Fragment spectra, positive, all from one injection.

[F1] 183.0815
strong (>30%): 51.023 [C4H3+] 77.039 [C6H5+]
medium (5-30%): 52.026 56.942 65.038 [C5H5+] 78.042 89.039 [C7H5+] 95.049 [C6H7O+] 105.044 115.054 [C9H7+]
weak (<5%): 55.934 56.963 57.934 63.022 89.011 102.033 102.128 141.057 141.070 154.065
Annotation: C13H11O+; most likely C13H10O as [M+H]+. No structure assigned. RT 549 s.
Candidates for C13H10O [M+H]+, with the chance of each: Benzophenone, O=C(c1ccccc1)c1ccccc1 22%; something else 78%

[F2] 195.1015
strong (>30%): 51.022 [C4H3+] 60.985 65.038 [C5H5+] 72.937 77.038 [C6H5+]
medium (5-30%): 53.038 [C4H5+] 55.054 [C4H7+] 68.931 69.044 73.935 79.053 [C6H7+] 80.049 80.061 81.069 [C6H9+] 83.084 89.036 91.056 93.034 [C6H5O+] 94.036 94.074 95.050 97.102 97.967 105.044 107.027 109.051 120.954 124.014
Annotation: C11H15O3+; most likely C11H14O3 as [M+H]+. No structure assigned. RT 578 s.
Candidates for C11H14O3 [M+H]+, with the chance of each: Anisyl propionate, CCC(=O)OCc1ccc(OC)cc1 25%; Ethyl 4-ethoxybenzoate, CCOC(=O)c1ccc(OCC)cc1 8%; something else 67%

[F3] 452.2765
strong (>30%): 55.054 [C4H7+] 67.054 [C5H7+] 69.070 [C5H9+] 70.073 81.070 [C6H9+] 93.069 [C7H9+] 98.983 [H4O4P+]
medium (5-30%): 55.016 68.059 70.028 [C3H4NO+] 82.989 [H4O3P+] 83.086 [C6H11+] 84.087 97.101 [C7H13+] 110.071 110.099 121.103 133.100 135.113 140.919 141.090 157.064 [C11H9O+] 164.010 [C4H7NO4P+] 167.070 [C9H11O3+] 172.113 265.147 274.697 369.010
Annotation: Best ion formula, uncertain: C21H43NO7P+. This scan alone may not settle the call. RT 597 s.

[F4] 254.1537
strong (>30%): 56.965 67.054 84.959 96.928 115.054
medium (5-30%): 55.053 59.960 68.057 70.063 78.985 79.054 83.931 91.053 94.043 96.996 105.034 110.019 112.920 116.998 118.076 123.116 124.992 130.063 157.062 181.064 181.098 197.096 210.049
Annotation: Best ion formula, uncertain: C17H20NO+. Much of the strong signal is not assigned to this ion. RT 569 s.

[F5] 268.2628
strong (>30%): 57.069 [C4H9+]
medium (5-30%): 55.053 [C4H7+] 55.935 58.073 67.054 [C5H7+] 71.086 [C5H11+] 81.070 [C6H9+] 102.036 109.099 118.920 165.066
weak (<5%): 51.022 [C4H3+] 51.940 70.941 79.054 85.100 86.105 97.965 101.016 116.999 127.049 128.061 154.078 154.888 179.961 180.077 197.093 199.934
Annotation: The ion is C17H34NO+. This scan alone may not settle the call. RT 560 s.

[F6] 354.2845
strong (>30%): 57.069 [C4H9+] 59.049 [C3H7O+]
medium (5-30%): 55.054 [C4H7+] 56.964 60.052 67.053 69.070 [C5H9+] 73.030 76.928 82.021 84.960 85.040 87.044 [C4H7O2+] 93.070 [C7H9+] 95.083 103.076 [C5H11O2+] 105.032 105.069 110.019 111.079 [C7H11O+] 131.085 [C10H11+] 161.056 162.911 166.078 166.930 171.076 253.229 278.063
Annotation: Best ion formula, uncertain: C17H40NO6+. RT 600 s.

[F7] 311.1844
strong (>30%): 57.070 [C4H9+]
medium (5-30%): 55.018 [C3H3O+] 56.965 58.072 69.000 69.045 71.014 80.058 81.069 83.049 [C5H7O+] 84.960 89.039 [C7H5+] 91.054 [C7H7+] 101.024 [C4H5O3+] 104.105 109.028 [C6H5O2+] 110.031 111.043 [C6H7O2+] 126.062 133.903 135.117 [C10H15+] 137.096 [C9H13O+] 145.101 [C11H13+] 147.077 178.076 178.907 204.815 206.067
Annotation: Best ion formula, uncertain: C17H27O5+. RT 532 s.

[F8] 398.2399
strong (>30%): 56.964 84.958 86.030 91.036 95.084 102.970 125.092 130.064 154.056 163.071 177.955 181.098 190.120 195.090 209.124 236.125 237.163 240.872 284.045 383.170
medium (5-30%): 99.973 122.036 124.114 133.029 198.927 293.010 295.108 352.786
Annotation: Formula: undetermined. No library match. RT 547 s.

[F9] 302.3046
strong (>30%): 57.069 [C4H9+] 70.065 [C4H8N+]
medium (5-30%): 51.938 55.055 [C4H7+] 56.963 68.049 [C4H6N+] 79.053 [C6H7+] 84.959 88.076 [C4H10NO+] 91.006 91.053 102.033 102.128 [C6H16N+] 104.956 106.086 [C4H12NO2+] 121.100 [C9H13+] 142.076 147.063 148.086 149.086 186.049 199.040 215.083
weak (<5%): 65.036 72.937 111.021 171.044 219.105
Annotation: C18H40NO2+; most likely C18H39NO2 as [M+H]+. No structure assigned. RT 556 s.
Candidates for C18H39NO2 [M+H]+, with the chance of each: 2,2'-(Tetradecylimino)diethanol, CCCCCCCCCCCCCCN(CCO)CCO 10%; something else 90%

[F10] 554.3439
strong (>30%): 86.096 [C5H12N+] 104.107 [C5H14NO+] 184.073 [C5H15NO4P+]
medium (5-30%): 58.066 [C3H8N+] 59.073 60.081 [C3H10N+] 125.000 [C2H6O4P+] 166.062 [C5H13NO3P+]
weak (<5%): 56.049 69.070 [C5H9+] 81.070 87.100 105.109 107.084 185.078 222.090 256.093 294.107 312.118
Annotation: A weak lead: PC 18:0;O, C26H52NO9P, [M+H]+. RT 529 s.

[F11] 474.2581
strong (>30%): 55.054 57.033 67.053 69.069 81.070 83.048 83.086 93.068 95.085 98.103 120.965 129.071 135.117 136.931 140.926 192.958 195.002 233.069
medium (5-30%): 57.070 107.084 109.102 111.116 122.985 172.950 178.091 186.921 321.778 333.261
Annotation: Best ion formula, uncertain: C21H42NNaO7P+. Another ion of the same compound would help confirm this. RT 593 s.

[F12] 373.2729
strong (>30%): 55.054 [C4H7+] 57.069 [C4H9+] 67.054 [C5H7+] 91.053 [C7H7+] 93.070 [C7H9+] 95.085 [C7H11+] 105.069 [C8H9+] 107.085 [C8H11+] 125.070
medium (5-30%): 65.039 [C5H5+] 69.070 [C5H9+] 77.038 [C6H5+] 83.049 [C5H7O+] 85.066 121.100 [C9H13+] 124.087 129.070 [C10H9+] 131.084 133.100 [C10H13+] 135.117 [C10H15+] 143.085 [C11H11+] 146.108 175.120 183.047 185.123 199.147 [C15H19+] 217.087 260.148
Annotation: Best ion formula, uncertain: C24H37O3+. This scan alone may not settle the call. RT 546 s.
Candidates for C24H36O3 [M+H]+, with the chance of each: CCC(C)C(=O)OC1CCC2(C)C3=C(CCC2C1)C1CCC(=O)C1(C)CC3 6%; CC12CCC3C(CCC4CC(OC5CCCCO5)CCC43C)C1C=CC2=O 5%; CCC12CCC3C4CCC(=O)C=C4CCC3C1CCC2OC(=O)CC(C)C 4%; something else 85%

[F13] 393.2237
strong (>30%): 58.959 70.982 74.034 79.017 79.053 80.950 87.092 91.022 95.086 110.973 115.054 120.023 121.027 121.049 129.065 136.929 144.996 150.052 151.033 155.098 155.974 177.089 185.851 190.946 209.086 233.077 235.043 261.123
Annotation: Fragments with one fitting formula: 115.054 C9H7+, 95.086 C7H11+, 87.092 C4H11N2+, 79.053 C6H7+. Formula: undetermined. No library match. RT 568 s.

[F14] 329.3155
strong (>30%): 57.069 [C4H9+] 71.085 [C5H11+]
medium (5-30%): 55.054 [C4H7+] 58.065 [C3H8N+] 58.072 67.054 [C5H7+] 69.070 [C5H9+] 81.070 [C6H9+] 85.101 [C6H13+] 95.085 [C7H11+]
weak (<5%): 70.065 72.090
Annotation: [M+H]+ of C19H40N2O2; a weak lead is N,N-dimethyl-3-(tetradecanoylamino)propan-1-amine oxide, CCCCCCCCCCCCCC(=O)NCCC[N+](C)(C)[O-] or something close to it. Likely class: Fatty Acyls. RT 559 s.
Candidates for C19H40N2O2 [M+H]+, with the chance of each: N,N-dimethyl-3-(tetradecanoylamino)propan-1-amine oxide, CCCCCCCCCCCCCC(=O)NCCC[N+](C)(C)[O-] 53%; something else 47%

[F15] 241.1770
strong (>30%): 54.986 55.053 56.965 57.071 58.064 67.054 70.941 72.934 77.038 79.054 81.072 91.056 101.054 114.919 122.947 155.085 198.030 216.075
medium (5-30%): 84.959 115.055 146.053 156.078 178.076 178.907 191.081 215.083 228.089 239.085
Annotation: Formula: undetermined. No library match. RT 603 s.

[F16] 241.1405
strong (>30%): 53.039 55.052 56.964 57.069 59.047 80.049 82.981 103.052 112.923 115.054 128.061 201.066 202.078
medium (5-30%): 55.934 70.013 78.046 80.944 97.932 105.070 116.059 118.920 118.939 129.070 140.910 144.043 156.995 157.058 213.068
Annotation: Fragments with one fitting formula: 80.049 C5H6N+. Formula: undetermined. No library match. RT 526 s.

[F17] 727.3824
strong (>30%): 177.088 207.098 337.159 369.185 413.211 727.381 [C27H52N12NaO10+ (precursor)]
medium (5-30%): 178.092 221.115 261.106 283.152 305.132 310.147 338.162 367.168 370.188 381.184 383.199 414.212 590.276 622.301 [C23H41N11NaO8+] 623.306 695.354 [C26H48N12NaO9+] 696.357
weak (<5%): 208.101 251.123 349.159 382.187 663.327
Annotation: Best ion formula, uncertain: C27H52N12NaO10+. RT 571 s.
Candidates for C27H52N12O10 [M+Na]+, with the chance of each: COCN(COC)c1nc(N(COC)COC)nc(N(COC)CN(COC)c2nc(N(COC)COC)nc(N(COC)COC)n2)n1 46%; something else 54%

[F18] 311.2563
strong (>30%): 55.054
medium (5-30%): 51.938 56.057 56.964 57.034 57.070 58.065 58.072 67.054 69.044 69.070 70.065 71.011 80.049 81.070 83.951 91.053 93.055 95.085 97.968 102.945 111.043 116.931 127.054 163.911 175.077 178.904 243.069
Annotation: Fragments with one fitting formula: 95.085 C7H11+, 93.055 C3H9O3+, 81.070 C6H9+, 80.049 C5H6N+, 70.065 C4H8N+, 69.070 C5H9+, 69.044 C3H5N2+, 67.054 C5H7+, 58.065 C3H8N+, 57.070 C4H9+, 57.034 C3H5O+, 55.054 C4H7+. Formula: undetermined. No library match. RT 581 s.

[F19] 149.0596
strong (>30%): 51.023 [C4H3+] 77.039 [C6H5+]
medium (5-30%): 52.027 62.982 65.039 [C5H5+] 95.050 105.044
weak (<5%): 50.014 55.055 55.935 57.933 60.987 78.043 78.998 79.018 [C5H3O+] 90.008 99.003 105.030 108.906
Annotation: Best ion formula, uncertain: C9H9O2+. The call may need more than this one scan. RT 609 s.
Candidates, with the chance of each: 2-Hydroxyethyl benzoate, O=C(OCCO)c1ccccc1 as [M+H-H2O]+ 28%; 2-phenyl-1,3-dioxolan-2-ol, OC1(c2ccccc2)OCCO1 as [M+H-H2O]+ 5%; Vinyl benzoate, C=COC(=O)c1ccccc1 as [M+H]+ 4%; Cinnamic acid, O=C(O)C=Cc1ccccc1 as [M+H]+ 3%; something else 60%

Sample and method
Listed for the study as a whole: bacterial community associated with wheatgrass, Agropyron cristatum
Acquired on: Agilent iFunnel 6550 Q-ToF LC/MS System
Study design: Time-course study of the metabolic stability of control and wheatgrass-associated mixed microbial cultures.
Preparation in this study: Agilent Eclipse C18 column (1.8 um, 2.1x50 mm), water/acetonitrile gradient with 0.1% formic acid, 2-98% in 18 min, 0.4 mL/min; Agilent 6550 Q-ToF, positive mode MS/MS.
Sample: material: mixed microbial culture
Project: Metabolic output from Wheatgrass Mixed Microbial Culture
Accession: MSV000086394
